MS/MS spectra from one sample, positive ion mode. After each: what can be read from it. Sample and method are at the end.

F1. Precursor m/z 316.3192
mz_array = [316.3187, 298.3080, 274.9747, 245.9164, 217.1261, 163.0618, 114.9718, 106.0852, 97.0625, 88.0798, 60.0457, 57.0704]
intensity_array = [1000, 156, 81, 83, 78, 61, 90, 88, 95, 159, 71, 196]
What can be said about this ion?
Likely formula C19H41NO2 ([M+H]+, ion C19H42NO2+). Elutes at 899 s.

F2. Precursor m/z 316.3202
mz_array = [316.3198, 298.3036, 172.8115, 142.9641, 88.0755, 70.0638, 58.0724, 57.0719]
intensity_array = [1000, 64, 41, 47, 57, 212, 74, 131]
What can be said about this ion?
Ion formula C19H42NO2+; adduct and structure open. This scan alone may not settle the call. Elutes at 899 s.

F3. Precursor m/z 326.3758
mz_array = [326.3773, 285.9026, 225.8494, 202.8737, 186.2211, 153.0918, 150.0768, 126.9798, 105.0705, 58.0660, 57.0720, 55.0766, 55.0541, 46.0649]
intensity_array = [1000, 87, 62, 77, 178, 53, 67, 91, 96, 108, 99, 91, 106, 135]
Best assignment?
[M]+ of C22H48N; a weak lead is Didecyl-dimethylammonium, CCCCCCCCCC[N+](C)(C)CCCCCCCCCC or something close to it. Elutes at 1081 s.

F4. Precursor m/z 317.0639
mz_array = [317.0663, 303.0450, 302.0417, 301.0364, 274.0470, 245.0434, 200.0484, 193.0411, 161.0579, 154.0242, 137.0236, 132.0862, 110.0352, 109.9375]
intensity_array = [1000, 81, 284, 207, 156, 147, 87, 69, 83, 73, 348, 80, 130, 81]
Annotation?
Ion formula C16H13O7+; adduct and structure open. Elutes at 624 s.

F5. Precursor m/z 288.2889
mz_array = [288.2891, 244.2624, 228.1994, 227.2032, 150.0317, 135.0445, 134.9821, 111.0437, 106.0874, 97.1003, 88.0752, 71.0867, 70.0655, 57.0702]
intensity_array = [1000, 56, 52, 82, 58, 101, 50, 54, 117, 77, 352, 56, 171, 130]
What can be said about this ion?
Ion formula C17H38NO2+; adduct and structure open. Estimated probability 0.99. Elutes at 789 s.
Possible structures for C17H34O2 [M+NH4]+ (probability): FA 17:0, CCCCCCCCCCCCCCCCC(=O)O: 30% | Methyl hexadecanoate, CCCCCCCCCCCCCCCC(=O)OC: 18% | other: 52%
Annotated peaks: 288.2891 C17H38NO2+ precursor | 244.2624 C15H34NO+ (loss of C2H4O) | 97.1003 C7H13+ (loss of C10H25NO2) | 88.0752 C4H10NO+ | 70.0655 C4H8N+ | 57.0702 C4H9+

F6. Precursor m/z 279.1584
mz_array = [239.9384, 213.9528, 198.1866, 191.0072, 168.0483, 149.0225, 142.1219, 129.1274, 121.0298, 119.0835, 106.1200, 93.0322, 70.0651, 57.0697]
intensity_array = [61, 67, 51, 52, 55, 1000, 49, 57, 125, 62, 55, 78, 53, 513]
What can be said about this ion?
Likely formula C16H22O4 ([M+H]+, ion C16H23O4+). Class: Benzene and substituted derivatives. Estimated probability 0.86. Elutes at 1221 s.
Possible structures for C16H22O4 [M+H]+ (probability): O=C1CCC2(CC1)OOC1(O2)C2CC3CC(C2)CC1C3: 14% | Dibutyl phthalate, CCCCOC(=O)c1ccccc1C(=O)OCCCC: 13% | Diisobutyl phthalate, CC(C)COC(=O)c1ccccc1C(=O)OCC(C)C: 8% | other: 65%
Annotated peaks: 149.0225 C8H5O3+ (loss of C8H18O) | 129.1274 C8H17O+ (loss of C8H6O3) | 93.0322 C6H5O+ (loss of C10H18O3) | 57.0697 C4H9+

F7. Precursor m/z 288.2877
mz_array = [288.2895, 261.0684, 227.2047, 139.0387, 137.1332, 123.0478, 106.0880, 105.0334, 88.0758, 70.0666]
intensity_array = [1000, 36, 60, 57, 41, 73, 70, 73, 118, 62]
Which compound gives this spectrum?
Ion formula probably C17H38NO2+. Elutes at 789 s.

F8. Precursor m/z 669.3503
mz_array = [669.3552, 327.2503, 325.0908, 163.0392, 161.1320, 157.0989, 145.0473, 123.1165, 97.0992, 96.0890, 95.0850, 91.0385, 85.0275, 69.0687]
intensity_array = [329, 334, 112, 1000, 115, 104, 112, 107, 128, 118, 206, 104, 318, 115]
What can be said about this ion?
Low-mass fragments fit 161.1320 C12H17+, 123.1165 C9H15+, 95.0850 C7H11+, 91.0385 C3H7O3+, 85.0275 C4H5O2+, 69.0687 C5H9+. Elutes at 751 s.

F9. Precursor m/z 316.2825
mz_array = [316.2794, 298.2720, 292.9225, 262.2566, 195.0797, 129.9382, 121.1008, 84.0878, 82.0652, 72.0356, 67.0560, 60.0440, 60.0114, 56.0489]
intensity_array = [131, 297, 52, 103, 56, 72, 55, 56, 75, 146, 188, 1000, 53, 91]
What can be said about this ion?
Likely formula C18H37NO3 ([M+H]+, ion C18H38NO3+). Estimated probability 0.75. Elutes at 818 s.
Annotated peaks: 298.2720 C18H36NO2+ (loss of H2O) | 121.1008 C9H13+ (loss of C9H25NO3) | 82.0652 C5H8N+ | 60.0440 C2H6NO+ | 56.0489 C3H6N+

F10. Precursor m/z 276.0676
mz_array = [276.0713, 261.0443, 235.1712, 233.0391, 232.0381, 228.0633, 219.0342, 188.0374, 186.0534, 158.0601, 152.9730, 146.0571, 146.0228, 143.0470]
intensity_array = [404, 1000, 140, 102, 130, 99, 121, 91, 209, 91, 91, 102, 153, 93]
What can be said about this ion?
Likely formula C14H13NO3S ([M+H]+, ion C14H14NO3S+). Estimated probability 0.80. Elutes at 887 s.
Annotated peaks: 276.0713 C14H14NO3S+ precursor | 261.0443 C13H11NO3S+• | 219.0342 C11H9NO2S+• | 188.0374 C7H10NO3S+ (loss of C7H4) | 186.0534 C11H8NO2+ (loss of C3H6OS) | 158.0601 C10H8NO+ (loss of C4H6O2S)

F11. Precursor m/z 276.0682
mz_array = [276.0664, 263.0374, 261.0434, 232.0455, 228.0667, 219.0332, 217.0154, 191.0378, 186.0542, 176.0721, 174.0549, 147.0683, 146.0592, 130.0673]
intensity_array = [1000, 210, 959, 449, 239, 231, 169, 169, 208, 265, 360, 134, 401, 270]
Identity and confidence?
Likely formula C14H13NO3S ([M+H]+, ion C14H14NO3S+). This scan alone may not settle the call. Estimated probability 0.75. Elutes at 890 s.
Annotated peaks: 276.0664 C14H14NO3S+ precursor | 261.0434 C13H11NO3S+• | 219.0332 C11H9NO2S+• | 186.0542 C11H8NO2+ (loss of C3H6OS) | 174.0549 C10H8NO2+ (loss of C4H6OS) | 147.0683 C9H9NO+• | 146.0592 C9H8NO+ (loss of C5H6O2S)

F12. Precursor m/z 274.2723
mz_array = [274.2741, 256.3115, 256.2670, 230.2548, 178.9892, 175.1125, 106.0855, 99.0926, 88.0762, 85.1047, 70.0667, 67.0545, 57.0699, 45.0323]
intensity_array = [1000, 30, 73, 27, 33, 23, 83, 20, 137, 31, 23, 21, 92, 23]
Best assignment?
[M+H]+ of C16H35NO2; a weak lead is Lauryldiethanolamine, CCCCCCCCCCCCN(CCO)CCO or something close to it. Estimated probability 0.58. Elutes at 731 s.
Possible structures (probability): Lauryldiethanolamine, CCCCCCCCCCCCN(CCO)CCO as [M+H]+: 39% | Palmitic acid, CCCCCCCCCCCCCCCC(=O)O as [M+NH4]+: 4% | other: 57%
Annotated peaks: 274.2741 C16H36NO2+ precursor | 106.0855 C4H12NO2+ (loss of C12H24) | 88.0762 C4H10NO+ (loss of C12H26O) | 67.0545 C5H7+ | 57.0699 C4H9+

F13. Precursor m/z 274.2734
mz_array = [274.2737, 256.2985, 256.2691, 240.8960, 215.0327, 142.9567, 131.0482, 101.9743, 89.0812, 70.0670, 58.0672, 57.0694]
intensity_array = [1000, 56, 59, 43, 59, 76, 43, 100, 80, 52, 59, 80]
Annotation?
Ion formula probably C16H36NO2+. Elutes at 730 s.

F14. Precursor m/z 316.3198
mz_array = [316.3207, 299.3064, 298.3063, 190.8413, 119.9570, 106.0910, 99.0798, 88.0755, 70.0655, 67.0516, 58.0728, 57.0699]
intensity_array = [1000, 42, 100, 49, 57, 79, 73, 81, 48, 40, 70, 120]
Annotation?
Likely formula C19H41NO2 ([M+H]+, ion C19H42NO2+). Elutes at 899 s.

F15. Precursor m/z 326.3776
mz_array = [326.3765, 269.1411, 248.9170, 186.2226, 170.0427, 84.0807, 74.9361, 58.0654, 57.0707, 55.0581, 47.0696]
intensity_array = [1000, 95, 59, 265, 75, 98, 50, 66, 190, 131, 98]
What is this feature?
Ion formula C22H48N+; adduct and structure open. Elutes at 1082 s.

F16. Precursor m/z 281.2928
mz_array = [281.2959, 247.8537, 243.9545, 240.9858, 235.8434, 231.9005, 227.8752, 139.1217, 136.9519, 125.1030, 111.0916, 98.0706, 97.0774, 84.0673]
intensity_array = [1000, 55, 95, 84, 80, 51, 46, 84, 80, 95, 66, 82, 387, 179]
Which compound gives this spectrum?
Ion formula probably C18H37N2+. This scan alone may not settle the call. Elutes at 960 s.

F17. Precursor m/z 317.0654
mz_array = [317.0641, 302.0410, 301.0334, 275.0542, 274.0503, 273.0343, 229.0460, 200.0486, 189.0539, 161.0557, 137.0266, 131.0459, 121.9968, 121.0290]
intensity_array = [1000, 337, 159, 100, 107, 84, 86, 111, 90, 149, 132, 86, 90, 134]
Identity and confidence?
Ion formula C16H13O7+; adduct and structure open. Elutes at 623 s.

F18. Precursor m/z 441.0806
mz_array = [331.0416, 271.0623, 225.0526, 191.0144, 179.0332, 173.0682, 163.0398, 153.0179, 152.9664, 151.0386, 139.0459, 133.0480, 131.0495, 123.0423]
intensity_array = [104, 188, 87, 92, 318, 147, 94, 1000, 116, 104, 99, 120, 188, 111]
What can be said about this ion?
Ion formula probably C22H17O10+. Estimated probability 0.86. Elutes at 561 s.
Annotated peaks: 225.0526 C14H9O3+ | 179.0332 C9H7O4+ | 153.0179 C7H5O4+ | 152.9664 C2HO8+ | 151.0386 C8H7O3+ | 131.0495 C9H7O+

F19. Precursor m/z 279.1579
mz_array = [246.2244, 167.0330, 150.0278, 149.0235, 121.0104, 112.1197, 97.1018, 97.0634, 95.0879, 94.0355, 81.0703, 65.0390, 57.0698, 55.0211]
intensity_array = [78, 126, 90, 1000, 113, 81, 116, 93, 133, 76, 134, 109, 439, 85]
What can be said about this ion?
Likely formula C16H22O4 ([M+H]+, ion C16H23O4+). Class: Benzene and substituted derivatives. Estimated probability 0.84. Elutes at 1220 s.
Possible structures for C16H22O4 [M+H]+ (probability): O=C1CCC2(CC1)OOC1(O2)C2CC3CC(C2)CC1C3: 7% | Diisobutyl phthalate, CC(C)COC(=O)c1ccccc1C(=O)OCC(C)C: 4% | other: 89%
Annotated peaks: 167.0330 C8H7O4+ (loss of C8H16) | 149.0235 C8H5O3+ (loss of C8H18O) | 97.1018 C7H13+ (loss of C9H10O4) | 81.0703 C6H9+ (loss of C10H14O4) | 65.0390 C5H5+ | 57.0698 C4H9+

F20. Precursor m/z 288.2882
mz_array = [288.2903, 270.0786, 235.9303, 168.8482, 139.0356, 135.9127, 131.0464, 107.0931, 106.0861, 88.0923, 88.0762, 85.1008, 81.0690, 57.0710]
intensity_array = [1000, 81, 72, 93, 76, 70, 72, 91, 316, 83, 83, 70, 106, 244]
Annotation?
Ion formula C17H38NO2+; adduct and structure open. Elutes at 770 s.

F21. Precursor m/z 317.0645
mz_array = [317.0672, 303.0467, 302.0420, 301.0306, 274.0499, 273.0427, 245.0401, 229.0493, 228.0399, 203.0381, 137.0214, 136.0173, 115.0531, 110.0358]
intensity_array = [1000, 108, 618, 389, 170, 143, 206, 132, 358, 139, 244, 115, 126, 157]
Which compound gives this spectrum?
Low-mass fragments fit 115.0531 C9H7+. Elutes at 625 s.

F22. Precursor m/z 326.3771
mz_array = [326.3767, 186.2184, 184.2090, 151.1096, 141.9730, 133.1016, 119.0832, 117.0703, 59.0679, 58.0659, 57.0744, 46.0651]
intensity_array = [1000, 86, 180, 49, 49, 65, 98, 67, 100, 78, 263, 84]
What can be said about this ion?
Ion formula C22H48N+; adduct and structure open. Elutes at 1082 s.

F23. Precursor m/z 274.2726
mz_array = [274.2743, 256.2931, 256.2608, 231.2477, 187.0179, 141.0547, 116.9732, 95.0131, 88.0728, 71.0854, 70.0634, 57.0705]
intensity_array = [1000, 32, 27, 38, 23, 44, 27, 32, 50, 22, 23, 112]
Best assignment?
Ion formula C16H36NO2+; adduct and structure open. Elutes at 731 s.

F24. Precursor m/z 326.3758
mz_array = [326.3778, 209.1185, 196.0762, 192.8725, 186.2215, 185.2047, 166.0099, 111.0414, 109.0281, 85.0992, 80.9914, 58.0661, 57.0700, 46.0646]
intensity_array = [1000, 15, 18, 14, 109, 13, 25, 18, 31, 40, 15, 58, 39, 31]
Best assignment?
[M]+ of C22H48N; a weak lead is Didecyl-dimethylammonium, CCCCCCCCCC[N+](C)(C)CCCCCCCCCC or something close to it. Elutes at 1084 s.

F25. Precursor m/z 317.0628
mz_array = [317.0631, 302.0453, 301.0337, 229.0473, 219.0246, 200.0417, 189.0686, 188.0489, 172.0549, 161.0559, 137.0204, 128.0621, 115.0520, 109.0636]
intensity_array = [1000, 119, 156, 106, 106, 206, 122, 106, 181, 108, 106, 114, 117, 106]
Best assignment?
Ion formula C16H13O7+; adduct and structure open. This scan alone may not settle the call. Elutes at 622 s.

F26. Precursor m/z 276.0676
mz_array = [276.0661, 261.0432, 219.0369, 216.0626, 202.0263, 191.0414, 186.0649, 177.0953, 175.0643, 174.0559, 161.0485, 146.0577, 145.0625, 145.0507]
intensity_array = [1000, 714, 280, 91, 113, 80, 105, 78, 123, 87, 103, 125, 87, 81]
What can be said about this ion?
Ion formula probably C14H14NO3S+. This scan alone may not settle the call. Elutes at 887 s.

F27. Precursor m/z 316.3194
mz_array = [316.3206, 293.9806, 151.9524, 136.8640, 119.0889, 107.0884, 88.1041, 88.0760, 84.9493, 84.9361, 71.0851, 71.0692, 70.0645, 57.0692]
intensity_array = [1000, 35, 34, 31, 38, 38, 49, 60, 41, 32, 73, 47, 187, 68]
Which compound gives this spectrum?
Ion formula C19H42NO2+; adduct and structure open. Elutes at 900 s.

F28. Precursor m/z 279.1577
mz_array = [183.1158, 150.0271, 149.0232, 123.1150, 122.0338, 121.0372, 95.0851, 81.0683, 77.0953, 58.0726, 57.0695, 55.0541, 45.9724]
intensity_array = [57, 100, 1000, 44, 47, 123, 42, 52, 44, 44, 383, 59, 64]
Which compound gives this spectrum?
Likely formula C16H22O4 ([M+H]+, ion C16H23O4+). Class: Benzene and substituted derivatives. Estimated probability 0.88. Elutes at 1221 s.
Possible structures for C16H22O4 [M+H]+ (probability): O=C1CCC2(CC1)OOC1(O2)C2CC3CC(C2)CC1C3: 15% | Diisobutyl phthalate, CC(C)COC(=O)c1ccccc1C(=O)OCC(C)C: 7% | Dibutyl phthalate, CCCCOC(=O)c1ccccc1C(=O)OCCCC: 5% | other: 73%
Annotated peaks: 183.1158 C14H15+ (loss of C2H8O4) | 149.0232 C8H5O3+ (loss of C8H18O) | 95.0851 C7H11+ (loss of C9H12O4) | 57.0695 C4H9+ | 55.0541 C4H7+

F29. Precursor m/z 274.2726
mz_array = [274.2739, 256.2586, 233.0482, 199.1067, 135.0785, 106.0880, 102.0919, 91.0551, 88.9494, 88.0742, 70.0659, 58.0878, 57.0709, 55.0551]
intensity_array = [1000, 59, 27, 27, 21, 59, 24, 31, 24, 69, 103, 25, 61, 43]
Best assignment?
[M+H]+ of C16H35NO2; a weak lead is Lauryldiethanolamine, CCCCCCCCCCCCN(CCO)CCO or something close to it. Elutes at 731 s.

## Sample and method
Source: Nepenthes x ventrata
Acquired on: Bruker Daltonics maXis series
Preparation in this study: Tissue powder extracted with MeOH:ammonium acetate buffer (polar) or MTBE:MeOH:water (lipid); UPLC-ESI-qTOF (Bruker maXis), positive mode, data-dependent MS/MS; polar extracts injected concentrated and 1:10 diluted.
Run details: material: pitcher tissue; method: concentrated injection, positive mode; time: 72 h; treatment: fed Drosophila melanogaster; extract: polar (methanol buffer)
Study: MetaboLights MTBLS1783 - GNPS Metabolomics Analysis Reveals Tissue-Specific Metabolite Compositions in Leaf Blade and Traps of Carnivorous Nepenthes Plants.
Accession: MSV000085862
